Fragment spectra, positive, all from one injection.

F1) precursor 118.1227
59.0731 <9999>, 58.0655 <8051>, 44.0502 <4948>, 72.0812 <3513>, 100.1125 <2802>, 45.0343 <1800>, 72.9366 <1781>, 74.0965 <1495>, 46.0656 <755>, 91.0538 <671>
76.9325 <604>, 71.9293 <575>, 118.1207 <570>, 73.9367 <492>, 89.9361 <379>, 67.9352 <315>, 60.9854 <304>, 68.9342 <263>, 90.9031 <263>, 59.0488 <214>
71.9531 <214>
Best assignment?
Likely N,N-Diethylethanolamine, CCN(CC)CCO (C6H15NO, [M+H]+). Class: Organonitrogen compounds.
Chance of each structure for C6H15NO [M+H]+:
  N,N-Diethylethanolamine, CCN(CC)CCO: 0.79
  something else: 0.21
Peak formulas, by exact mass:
  44.0502 = C2H6N+ (C4H10O lost)
  45.0343 = C2H5O+ (C4H11N lost)
  46.0656 = C2H8N+ (C4H8O lost)
  58.0655 = C3H8N+ (C3H8O lost)
  72.0812 = C4H10N+ (C2H6O lost)
  74.0965 = C4H12N+ (C2H4O lost)
  100.1125 = C6H14N+ (H2O lost)

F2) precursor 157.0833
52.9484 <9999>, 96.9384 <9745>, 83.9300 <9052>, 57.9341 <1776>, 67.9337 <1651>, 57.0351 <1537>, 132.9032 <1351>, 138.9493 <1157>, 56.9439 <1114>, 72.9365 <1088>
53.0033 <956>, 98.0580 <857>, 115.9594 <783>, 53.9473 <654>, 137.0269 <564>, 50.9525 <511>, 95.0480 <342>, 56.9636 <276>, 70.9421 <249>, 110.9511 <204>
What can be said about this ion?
Reads as inorganic or metal-containing ion.

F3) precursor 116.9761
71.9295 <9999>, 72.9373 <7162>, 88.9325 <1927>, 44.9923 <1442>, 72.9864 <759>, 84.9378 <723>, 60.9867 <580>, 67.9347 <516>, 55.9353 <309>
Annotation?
Reads as inorganic or metal-containing ion.

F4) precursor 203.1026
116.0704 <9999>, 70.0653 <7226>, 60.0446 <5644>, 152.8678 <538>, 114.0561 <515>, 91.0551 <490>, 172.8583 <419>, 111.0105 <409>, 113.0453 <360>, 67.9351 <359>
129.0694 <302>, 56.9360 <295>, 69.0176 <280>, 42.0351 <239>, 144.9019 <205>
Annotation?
Best ion formula, uncertain: C8H15N2O4+. This spectrum alone may not be enough to confirm it.
Chance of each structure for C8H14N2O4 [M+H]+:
  Ser-Pro, NC(CO)C(=O)N1CCCC1C(=O)O: 0.37
  something else: 0.63
Peak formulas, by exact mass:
  60.0446 = C2H6NO+ (C6H9NO3 lost)
  70.0653 = C4H8N+ (C4H7NO4 lost)
  116.0704 = C5H10NO2+ (C3H5NO2 lost)

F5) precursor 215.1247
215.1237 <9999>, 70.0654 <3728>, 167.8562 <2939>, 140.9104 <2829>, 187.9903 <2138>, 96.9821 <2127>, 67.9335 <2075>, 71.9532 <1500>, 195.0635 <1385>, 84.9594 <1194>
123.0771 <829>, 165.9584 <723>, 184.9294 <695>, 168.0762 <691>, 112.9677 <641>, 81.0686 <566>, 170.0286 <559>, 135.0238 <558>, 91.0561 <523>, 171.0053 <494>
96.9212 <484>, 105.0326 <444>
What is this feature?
Fragments with one fitting formula: 168.0762 C7H10N3O2+. No confident formula. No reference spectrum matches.

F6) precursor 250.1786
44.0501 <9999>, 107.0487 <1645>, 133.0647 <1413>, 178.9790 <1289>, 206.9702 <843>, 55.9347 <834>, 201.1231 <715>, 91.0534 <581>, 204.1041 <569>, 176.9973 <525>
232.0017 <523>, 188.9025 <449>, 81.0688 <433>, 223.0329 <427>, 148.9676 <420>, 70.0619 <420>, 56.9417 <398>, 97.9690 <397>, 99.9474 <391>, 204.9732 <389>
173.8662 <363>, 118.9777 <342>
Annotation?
Fragments with one fitting formula: 107.0487 C7H7O+, 91.0534 C7H7+. No confident formula. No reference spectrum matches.

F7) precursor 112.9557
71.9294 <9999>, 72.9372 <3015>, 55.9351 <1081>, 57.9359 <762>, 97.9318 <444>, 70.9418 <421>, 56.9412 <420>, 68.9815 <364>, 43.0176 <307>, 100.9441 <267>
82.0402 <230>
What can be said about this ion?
Reads as inorganic or metal-containing ion.

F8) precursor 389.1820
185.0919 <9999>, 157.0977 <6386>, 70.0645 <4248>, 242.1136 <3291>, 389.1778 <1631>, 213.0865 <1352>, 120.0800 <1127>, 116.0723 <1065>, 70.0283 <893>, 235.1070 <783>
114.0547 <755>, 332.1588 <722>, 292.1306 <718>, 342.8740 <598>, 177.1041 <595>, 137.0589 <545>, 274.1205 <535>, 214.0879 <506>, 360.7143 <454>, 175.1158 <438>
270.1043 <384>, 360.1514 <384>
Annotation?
Best ion formula, uncertain: C19H25N4O5+.
Chance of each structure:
  NCC(=O)NC(Cc1ccccc1)C(=O)NC(CO)C(=O)N1CCCC1C(=O)O as [M+H-H2O]+: 0.07
  O=C1NCC(=O)N2CCCC2C(=O)NC(CO)C(=O)NC1Cc1ccccc1 as [M+H]+ (in silico): 0.05
  NC(Cc1ccccc1)C(=O)NCC(=O)NC(CO)C(=O)N1CCCC1C(=O)O as [M+H-H2O]+ (in silico): 0.03
  something else: 0.85
Peak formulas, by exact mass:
  70.0283 = C3H4NO+
  70.0645 = C4H8N+
  114.0547 = C5H8NO2+
  120.0800 = C8H10N+
  137.0589 = C8H9O2+
  157.0977 = C7H13N2O2+
  185.0919 = C8H13N2O3+
  213.0865 = C9H13N2O4+ (C10H12N2O lost)
  235.1070 = C12H15N2O3+ (C7H10N2O2 lost)
  242.1136 = C10H16N3O4+ (C9H9NO lost)
  332.1588 = C17H22N3O4+ (C2H3NO lost)
  389.1778 = precursor

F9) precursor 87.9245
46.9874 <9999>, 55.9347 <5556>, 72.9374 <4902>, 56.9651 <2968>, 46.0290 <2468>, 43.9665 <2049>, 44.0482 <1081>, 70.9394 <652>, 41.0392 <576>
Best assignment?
Reads as inorganic or metal-containing ion.

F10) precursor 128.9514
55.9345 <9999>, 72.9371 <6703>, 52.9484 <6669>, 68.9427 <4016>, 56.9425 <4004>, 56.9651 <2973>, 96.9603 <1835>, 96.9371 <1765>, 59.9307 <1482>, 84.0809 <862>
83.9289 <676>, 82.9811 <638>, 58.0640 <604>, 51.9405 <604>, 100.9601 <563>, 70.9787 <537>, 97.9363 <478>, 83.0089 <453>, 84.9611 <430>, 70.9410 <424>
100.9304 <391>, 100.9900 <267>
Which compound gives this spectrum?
Reads as inorganic or metal-containing ion.

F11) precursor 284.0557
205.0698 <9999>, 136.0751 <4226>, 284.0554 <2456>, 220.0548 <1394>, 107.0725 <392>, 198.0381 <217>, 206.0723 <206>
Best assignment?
[M+H]+ of C10H12F3NO3S; best candidate, uncertain: Cc1c(OCC(F)(F)F)ccnc1CS(C)(=O)=O. Class: Pyridines and derivatives.
Chance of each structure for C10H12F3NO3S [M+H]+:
  Cc1c(OCC(F)(F)F)ccnc1CS(C)(=O)=O: 0.56
  Cc1c(OCC(F)(F)F)ccnc1CS(=O)CO: 0.08
  something else: 0.36
Peak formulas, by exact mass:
  136.0751 = C8H10NO+ (C2H3F3O2S lost)
  205.0698 = C9H10F3NO+•
  284.0554 = precursor

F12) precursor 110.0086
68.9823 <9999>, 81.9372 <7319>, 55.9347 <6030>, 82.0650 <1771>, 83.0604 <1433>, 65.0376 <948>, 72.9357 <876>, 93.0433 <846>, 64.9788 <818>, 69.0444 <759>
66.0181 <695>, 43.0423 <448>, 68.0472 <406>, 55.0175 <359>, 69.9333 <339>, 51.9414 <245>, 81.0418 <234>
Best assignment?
Reads as inorganic or metal-containing ion.

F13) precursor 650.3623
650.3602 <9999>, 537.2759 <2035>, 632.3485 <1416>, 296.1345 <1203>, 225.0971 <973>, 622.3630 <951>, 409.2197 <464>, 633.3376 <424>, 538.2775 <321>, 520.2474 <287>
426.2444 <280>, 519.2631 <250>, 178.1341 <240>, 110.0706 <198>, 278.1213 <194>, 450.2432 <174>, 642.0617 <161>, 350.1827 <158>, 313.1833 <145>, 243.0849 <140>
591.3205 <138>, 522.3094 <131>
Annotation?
Best ion formula, uncertain: C29H48N9O8+. Class: Carboxylic acids and derivatives.
Peak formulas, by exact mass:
  110.0706 = C5H8N3+
  178.1341 = C10H16N3+
  243.0849 = C11H15O6+
  313.1833 = C9H25N6O6+
  426.2444 = C18H32N7O5+
  450.2432 = C20H32N7O5+
  537.2759 = C23H37N8O7+ (C6H11NO lost)
  622.3630 = C28H48N9O7+ (CO lost)
  632.3485 = C29H46N9O7+ (H2O lost)
  650.3602 = precursor

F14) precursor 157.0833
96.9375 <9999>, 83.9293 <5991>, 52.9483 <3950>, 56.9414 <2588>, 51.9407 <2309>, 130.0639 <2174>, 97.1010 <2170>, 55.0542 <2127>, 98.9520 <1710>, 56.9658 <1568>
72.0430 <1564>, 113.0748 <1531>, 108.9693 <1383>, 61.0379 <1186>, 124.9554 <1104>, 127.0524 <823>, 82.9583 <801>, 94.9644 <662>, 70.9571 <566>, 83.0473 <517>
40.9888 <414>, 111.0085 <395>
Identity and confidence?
No confident formula. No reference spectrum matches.

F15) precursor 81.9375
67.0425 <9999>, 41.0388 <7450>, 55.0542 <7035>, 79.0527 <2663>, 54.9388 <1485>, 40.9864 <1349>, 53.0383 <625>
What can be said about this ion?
No confident formula. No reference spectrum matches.

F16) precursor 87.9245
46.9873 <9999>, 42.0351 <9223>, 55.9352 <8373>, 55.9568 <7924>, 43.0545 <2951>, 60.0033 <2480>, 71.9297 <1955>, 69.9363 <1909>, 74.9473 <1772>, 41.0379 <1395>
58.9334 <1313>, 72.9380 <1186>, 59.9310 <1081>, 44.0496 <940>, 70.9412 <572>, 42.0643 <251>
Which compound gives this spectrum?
Reads as inorganic or metal-containing ion.

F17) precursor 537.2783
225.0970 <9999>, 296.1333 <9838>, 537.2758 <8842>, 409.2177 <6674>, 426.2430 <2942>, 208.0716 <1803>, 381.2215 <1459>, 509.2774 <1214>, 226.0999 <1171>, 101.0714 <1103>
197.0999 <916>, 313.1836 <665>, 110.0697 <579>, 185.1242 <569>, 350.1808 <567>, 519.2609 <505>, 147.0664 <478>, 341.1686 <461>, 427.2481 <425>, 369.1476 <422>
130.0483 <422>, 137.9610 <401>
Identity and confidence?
Ion C23H37N8O7+, likely [M+H]+ of C23H36N8O7; structure open.
Peak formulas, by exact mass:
  101.0714 = C4H9N2O+
  147.0664 = C7H7N4+
  208.0716 = C9H10N3O3+
  296.1333 = C10H16N8O3+•
  350.1808 = C16H24N5O4+ (C7H13N3O3 lost)
  409.2177 = C18H29N6O5+ (C5H8N2O2 lost)
  426.2430 = C18H32N7O5+ (C5H5NO2 lost)
  537.2758 = precursor

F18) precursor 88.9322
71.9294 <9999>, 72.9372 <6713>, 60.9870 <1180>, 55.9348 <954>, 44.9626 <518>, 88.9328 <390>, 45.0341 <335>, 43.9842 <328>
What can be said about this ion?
Reads as inorganic or metal-containing ion.

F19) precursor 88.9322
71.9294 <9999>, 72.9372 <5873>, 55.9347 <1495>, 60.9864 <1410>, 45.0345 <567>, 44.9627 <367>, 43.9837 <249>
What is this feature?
Reads as inorganic or metal-containing ion.

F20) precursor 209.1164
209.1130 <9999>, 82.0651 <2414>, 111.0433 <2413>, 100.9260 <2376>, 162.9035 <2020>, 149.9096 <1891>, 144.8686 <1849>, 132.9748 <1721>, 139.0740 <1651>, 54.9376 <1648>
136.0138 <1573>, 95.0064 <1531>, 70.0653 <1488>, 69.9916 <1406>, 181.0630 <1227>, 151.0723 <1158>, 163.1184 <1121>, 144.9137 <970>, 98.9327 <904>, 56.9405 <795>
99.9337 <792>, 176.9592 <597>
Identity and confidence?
Fragments with one fitting formula: 70.0653 C4H8N+. Possible markers: 70.0653 (proline immonium). No confident formula. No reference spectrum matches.

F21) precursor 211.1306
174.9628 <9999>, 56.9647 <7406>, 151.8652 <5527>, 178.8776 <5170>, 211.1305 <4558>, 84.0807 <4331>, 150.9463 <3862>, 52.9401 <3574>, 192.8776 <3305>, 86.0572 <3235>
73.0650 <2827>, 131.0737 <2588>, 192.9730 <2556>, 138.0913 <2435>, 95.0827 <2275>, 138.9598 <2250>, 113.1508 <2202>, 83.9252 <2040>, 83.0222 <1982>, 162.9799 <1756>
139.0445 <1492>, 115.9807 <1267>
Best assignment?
Fragments with one fitting formula: 138.0913 C8H12NO+, 73.0650 C4H9O+. No confident formula. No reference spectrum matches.

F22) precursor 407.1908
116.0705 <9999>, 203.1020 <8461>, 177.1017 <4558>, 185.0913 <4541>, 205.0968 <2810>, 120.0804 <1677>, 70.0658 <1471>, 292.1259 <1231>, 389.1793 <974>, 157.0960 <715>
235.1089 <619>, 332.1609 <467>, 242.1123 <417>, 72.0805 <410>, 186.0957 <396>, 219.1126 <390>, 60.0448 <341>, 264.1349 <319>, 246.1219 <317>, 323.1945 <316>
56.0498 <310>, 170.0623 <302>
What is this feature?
Fragments with one fitting formula: 120.0804 C8H10N+, 116.0705 C5H10NO2+. Possible markers: 120.0804 (phenylalanine immonium). No confident formula. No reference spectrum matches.

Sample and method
Organism: Homo sapiens
Instrument: 6545 Q-TOF LC/MS
Project: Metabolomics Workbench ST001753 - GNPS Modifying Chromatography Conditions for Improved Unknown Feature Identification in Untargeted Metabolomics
Tags: GNPS
